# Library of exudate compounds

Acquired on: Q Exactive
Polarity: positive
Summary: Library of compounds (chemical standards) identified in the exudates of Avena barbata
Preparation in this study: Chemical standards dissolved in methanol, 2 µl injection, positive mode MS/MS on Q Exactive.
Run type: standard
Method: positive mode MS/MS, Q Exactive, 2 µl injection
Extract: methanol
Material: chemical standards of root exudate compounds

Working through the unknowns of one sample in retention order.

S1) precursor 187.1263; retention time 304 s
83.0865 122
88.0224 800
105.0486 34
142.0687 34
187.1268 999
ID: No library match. No confident formula. Fragments with one fitting formula: 83.0865 C6H11+.

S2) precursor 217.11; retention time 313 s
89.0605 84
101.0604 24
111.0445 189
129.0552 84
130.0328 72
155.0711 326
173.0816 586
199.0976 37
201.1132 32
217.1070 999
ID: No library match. No confident formula.

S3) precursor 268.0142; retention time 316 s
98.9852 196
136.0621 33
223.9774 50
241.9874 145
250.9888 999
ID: Reads as inorganic or metal-containing ion. (p = 0.80)
